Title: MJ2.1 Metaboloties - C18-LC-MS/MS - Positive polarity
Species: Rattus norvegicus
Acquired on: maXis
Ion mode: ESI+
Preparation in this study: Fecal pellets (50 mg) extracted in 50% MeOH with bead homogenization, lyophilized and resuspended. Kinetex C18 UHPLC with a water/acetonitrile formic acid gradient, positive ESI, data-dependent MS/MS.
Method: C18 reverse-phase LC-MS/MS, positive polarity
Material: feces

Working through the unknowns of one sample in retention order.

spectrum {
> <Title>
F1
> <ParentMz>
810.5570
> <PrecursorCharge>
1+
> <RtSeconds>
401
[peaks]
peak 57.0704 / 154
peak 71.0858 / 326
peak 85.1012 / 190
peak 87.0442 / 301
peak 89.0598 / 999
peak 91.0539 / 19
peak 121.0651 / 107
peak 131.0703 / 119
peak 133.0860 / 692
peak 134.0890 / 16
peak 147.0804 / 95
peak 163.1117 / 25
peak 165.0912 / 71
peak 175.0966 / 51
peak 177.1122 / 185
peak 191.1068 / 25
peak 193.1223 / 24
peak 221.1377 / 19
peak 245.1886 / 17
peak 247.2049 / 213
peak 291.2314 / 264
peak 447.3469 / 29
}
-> [M+NH4]+ of C41H76O14; a weak lead is CCCCCCCCCc1ccc(OCCOCCOCCOCCOCCOCCOCCOCCOCCOCCOCCOCCOCCO)cc1 or something close to it.
Annotated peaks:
57.0704 = C4H9+
71.0858 = C5H11+
85.1012 = C6H13+
87.0442 = C4H7O2+
89.0598 = C4H9O2+
121.0651 = C8H9O+
131.0703 = C6H11O3+
133.0860 = C6H13O3+
147.0804 = C10H11O+
165.0912 = C10H13O2+
175.0966 = C8H15O4+
177.1122 = C8H17O4+
247.2049 = C17H27O+
291.2314 = C19H31O2+
Chance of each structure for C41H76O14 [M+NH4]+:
CCCCCCCCCc1ccc(OCCOCCOCCOCCOCCOCCOCCOCCOCCOCCOCCOCCOCCO)cc1: 0.23
CCCCCCC(C)(C)c1ccc(OCCOCCOCCOCCOCCOCCOCCOCCOCCOCCOCCOCCOCCO)cc1: 0.05
CCC(C)CCC(CC)c1ccc(OCCOCCOCCOCCOCCOCCOCCOCCOCCOCCOCCOCCOCCO)cc1: 0.05
CCCCCC(C)(CC)c1ccc(OCCOCCOCCOCCOCCOCCOCCOCCOCCOCCOCCOCCOCCO)cc1: 0.03
other: 0.64

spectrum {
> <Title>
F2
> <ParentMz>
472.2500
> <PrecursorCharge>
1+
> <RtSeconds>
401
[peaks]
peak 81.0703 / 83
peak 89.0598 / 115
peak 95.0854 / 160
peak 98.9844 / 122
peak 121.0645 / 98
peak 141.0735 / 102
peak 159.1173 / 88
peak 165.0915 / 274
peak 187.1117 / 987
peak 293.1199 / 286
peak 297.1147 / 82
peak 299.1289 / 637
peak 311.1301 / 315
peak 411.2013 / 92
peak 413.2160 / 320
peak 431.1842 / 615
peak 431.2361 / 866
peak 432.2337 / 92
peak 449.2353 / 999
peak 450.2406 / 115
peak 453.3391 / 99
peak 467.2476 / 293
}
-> By mass alone: 159.1173 C12H15+, 95.0854 C7H11+, 89.0598 C4H9O2+, 81.0703 C6H9+. Formula: undetermined. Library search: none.

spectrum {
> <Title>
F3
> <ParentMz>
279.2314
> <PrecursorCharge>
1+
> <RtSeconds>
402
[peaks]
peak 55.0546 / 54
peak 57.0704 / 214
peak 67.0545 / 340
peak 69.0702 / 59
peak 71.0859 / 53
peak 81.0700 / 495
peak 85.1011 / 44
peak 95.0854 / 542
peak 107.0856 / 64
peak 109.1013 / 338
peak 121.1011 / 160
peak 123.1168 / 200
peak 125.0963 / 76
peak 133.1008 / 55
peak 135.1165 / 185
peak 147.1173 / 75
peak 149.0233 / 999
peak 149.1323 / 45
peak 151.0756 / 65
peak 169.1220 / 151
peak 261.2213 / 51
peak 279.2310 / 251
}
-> Composition C18H31O2+; not identified further. Likely class: Fatty Acyls.
Annotated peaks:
55.0546 = C4H7+
57.0704 = C4H9+
67.0545 = C5H7+
69.0702 = C5H9+
71.0859 = C5H11+
81.0700 = C6H9+
85.1011 = C6H13+
95.0854 = C7H11+
107.0856 = C8H11+
109.1013 = C8H13+
121.1011 = C9H13+
123.1168 = C9H15+
125.0963 = C8H13O+
133.1008 = C10H13+
135.1165 = C10H15+
147.1173 = C11H15+
149.1323 = C11H17+
151.0756 = C9H11O2+
169.1220 = C10H17O2+
261.2213 = C18H29O+ (H2O lost)
279.2310 = C18H31O2+ precursor
